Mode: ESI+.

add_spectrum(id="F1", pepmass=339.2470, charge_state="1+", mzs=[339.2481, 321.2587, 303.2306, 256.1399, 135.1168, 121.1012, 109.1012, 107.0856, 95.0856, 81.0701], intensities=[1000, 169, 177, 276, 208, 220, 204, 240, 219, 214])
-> Fragments with one fitting formula: 135.1168 C10H15+, 109.1012 C8H13+, 107.0856 C8H11+, 95.0856 C7H11+, 81.0701 C6H9+. RT 283 s.

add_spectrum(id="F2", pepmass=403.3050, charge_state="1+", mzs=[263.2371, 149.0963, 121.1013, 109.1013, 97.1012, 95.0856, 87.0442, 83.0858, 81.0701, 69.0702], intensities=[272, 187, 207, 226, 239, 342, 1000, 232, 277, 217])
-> Ion C22H43O6+, likely [M+H]+ of C22H42O6; structure open. RT 290 s.
Assigned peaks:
- 69.0702 C5H9+
- 81.0701 C6H9+
- 83.0858 C6H11+
- 87.0442 C4H7O2+
- 95.0856 C7H11+
- 97.1012 C7H13+
- 109.1013 C8H13+
- 149.0963 C10H13O+

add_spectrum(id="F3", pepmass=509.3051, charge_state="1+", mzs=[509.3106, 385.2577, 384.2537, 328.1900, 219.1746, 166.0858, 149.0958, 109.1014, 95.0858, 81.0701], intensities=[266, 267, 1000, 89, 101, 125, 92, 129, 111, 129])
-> Fragments with one fitting formula: 109.1014 C8H13+, 95.0858 C7H11+, 81.0701 C6H9+. Ranked ion formulas (unconfirmed): C27H45N2O5S+ (score 0.14, explains 100%). RT 304 s.

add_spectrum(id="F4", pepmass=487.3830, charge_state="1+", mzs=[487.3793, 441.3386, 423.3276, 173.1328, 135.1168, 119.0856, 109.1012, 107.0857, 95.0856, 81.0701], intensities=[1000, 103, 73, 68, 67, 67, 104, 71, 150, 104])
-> Fragments with one fitting formula: 173.1328 C13H17+, 135.1168 C10H15+, 119.0856 C9H11+, 109.1012 C8H13+, 107.0857 C8H11+, 95.0856 C7H11+, 81.0701 C6H9+. Ranked ion formulas (unconfirmed): C28H55O4S+ (score 0.09, explains 100%). RT 310 s.

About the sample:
Organism or sample type: Mus musculus
Mass spectrometer: Q Exactive
Preparation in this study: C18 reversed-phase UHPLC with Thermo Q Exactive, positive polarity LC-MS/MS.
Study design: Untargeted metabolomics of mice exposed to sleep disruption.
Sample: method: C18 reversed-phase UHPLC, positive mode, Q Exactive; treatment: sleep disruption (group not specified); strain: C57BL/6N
Data set: ONR MouseStudy
Accession: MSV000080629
